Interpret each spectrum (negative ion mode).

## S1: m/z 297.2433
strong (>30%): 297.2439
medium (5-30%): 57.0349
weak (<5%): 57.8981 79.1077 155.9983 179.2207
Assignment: Ion formula probably C18H33O3-. The spectrum may be mixed. RT = 4.8 min Collision energy 30.

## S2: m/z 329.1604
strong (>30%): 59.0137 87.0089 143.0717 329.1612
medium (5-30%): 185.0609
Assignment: Ion formula probably C16H25O7-. This scan alone may not settle the call. Confidence 0.89. The spectrum may be mixed. RT = 4.8 min Collision energy 30.
Annotated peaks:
329.1612 precursor
143.0717 C7H11O3-
87.0089 C3H3O3-
59.0137 C2H3O2-

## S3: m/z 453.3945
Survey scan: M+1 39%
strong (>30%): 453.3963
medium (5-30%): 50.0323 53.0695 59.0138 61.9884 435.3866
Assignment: Ion formula C28H53O4-; adduct and structure open. RT = 4.8 min Collision energy 30.

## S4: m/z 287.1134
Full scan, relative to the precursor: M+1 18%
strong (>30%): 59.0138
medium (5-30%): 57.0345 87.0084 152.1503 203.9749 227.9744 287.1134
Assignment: Ion formula probably C13H19O7-. Confidence 0.56. RT = 4.8 min Collision energy 30.
Annotated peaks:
287.1134 precursor
87.0084 C3H3O3-
59.0138 C2H3O2-
57.0345 C3H5O-

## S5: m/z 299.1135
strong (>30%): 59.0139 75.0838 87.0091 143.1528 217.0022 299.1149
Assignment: Ion formula C14H19O7-; adduct and structure open. This scan alone may not settle the call. Confidence 0.96. The spectrum may be mixed. RT = 4.8 min Collision energy 30.
Annotated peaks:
299.1149 precursor
87.0091 C3H3O3-
59.0139 C2H3O2-

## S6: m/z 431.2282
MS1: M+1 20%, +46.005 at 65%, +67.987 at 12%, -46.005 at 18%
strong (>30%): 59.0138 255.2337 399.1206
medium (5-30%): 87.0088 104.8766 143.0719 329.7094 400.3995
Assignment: Ion formula probably C21H35O9-. This scan alone may not settle the call. Confidence 0.88. RT = 4.8 min Collision energy 30.
Annotated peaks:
255.2337 C16H31O2-
143.0719 C7H11O3-
87.0088 C3H3O3-
59.0138 C2H3O2-

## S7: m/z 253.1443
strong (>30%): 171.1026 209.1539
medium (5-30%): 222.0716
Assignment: Likely formula C14H22O4 ([M-H]-, ion C14H21O4-). Confidence 0.84. The spectrum may be mixed. RT = 4.8 min Collision energy 30.
Annotated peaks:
209.1539 C13H21O2-
171.1026 C9H15O3-
Chance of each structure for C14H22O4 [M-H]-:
C=C1C(=O)OC(CCCCCCCC)C1C(=O)O: 26%
4-methyl-2-octyl-5-oxo-2H-furan-3-carboxylic acid, CCCCCCCCC1OC(=O)C(C)=C1C(=O)O: 5%
other: 69%

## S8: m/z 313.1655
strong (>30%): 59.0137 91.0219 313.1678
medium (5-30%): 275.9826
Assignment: Ion formula C16H25O6-; adduct and structure open. This scan alone may not settle the call. The spectrum may be mixed. RT = 4.8 min Collision energy 30.

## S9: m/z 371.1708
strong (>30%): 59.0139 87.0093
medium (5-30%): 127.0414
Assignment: Ion formula probably C18H27O8-. Confidence 0.72. The spectrum may be mixed. RT = 4.8 min Collision energy 30.
Annotated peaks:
87.0093 C3H3O3-
59.0139 C2H3O2-

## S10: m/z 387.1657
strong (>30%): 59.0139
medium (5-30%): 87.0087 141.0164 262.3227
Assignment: Ion formula probably C18H27O9-. This scan alone may not settle the call. Confidence 0.86. The spectrum may be mixed. RT = 4.8 min Collision energy 30.
Annotated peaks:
87.0087 C3H3O3-
59.0139 C2H3O2-

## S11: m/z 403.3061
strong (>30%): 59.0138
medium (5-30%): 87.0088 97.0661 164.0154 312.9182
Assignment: Ion formula probably C22H43O6-. This scan alone may not settle the call. Confidence 0.84. The spectrum may be mixed. RT = 4.8 min Collision energy 30.
Annotated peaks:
97.0661 C6H9O-
87.0088 C3H3O3-
59.0138 C2H3O2-

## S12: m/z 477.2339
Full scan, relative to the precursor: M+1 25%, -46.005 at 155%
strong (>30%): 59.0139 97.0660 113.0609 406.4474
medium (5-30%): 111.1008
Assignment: Ion formula probably C22H37O11-. Confidence 0.85. RT = 4.8 min Collision energy 30.
Annotated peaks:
113.0609 C6H9O2-
97.0660 C6H9O-
59.0139 C2H3O2-

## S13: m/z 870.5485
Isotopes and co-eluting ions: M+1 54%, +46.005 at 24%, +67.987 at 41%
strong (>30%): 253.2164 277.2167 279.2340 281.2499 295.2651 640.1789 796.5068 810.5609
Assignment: Ion formula probably C46H81NO12P-. This scan alone may not settle the call. Confidence 0.70. RT = 4.8 min Collision energy 30.
Annotated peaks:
295.2651 C19H35O2-
277.2167 C18H29O2-
253.2164 C16H29O2-

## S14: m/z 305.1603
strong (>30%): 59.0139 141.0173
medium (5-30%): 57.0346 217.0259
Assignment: Ion formula C14H25O7-; adduct and structure open. This scan alone may not settle the call. Confidence 0.95. The spectrum may be mixed. RT = 4.8 min Collision energy 30.
Annotated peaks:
59.0139 C2H3O2-
57.0346 C3H5O-

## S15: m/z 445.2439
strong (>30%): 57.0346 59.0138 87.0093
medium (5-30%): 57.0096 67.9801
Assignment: Ion formula probably C22H37O9-. Confidence 0.85. The spectrum may be mixed. RT = 4.8 min Collision energy 30.
Annotated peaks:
87.0093 C3H3O3-
59.0138 C2H3O2-
57.0346 C3H5O-

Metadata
Mass spectrometer: Thermo Orbitrap ID-X Tribrid
Preparation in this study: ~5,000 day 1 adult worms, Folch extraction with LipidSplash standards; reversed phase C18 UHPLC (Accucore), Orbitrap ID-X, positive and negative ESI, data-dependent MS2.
Method: negative mode lipidomics, C18
Run type: pooled QC
Run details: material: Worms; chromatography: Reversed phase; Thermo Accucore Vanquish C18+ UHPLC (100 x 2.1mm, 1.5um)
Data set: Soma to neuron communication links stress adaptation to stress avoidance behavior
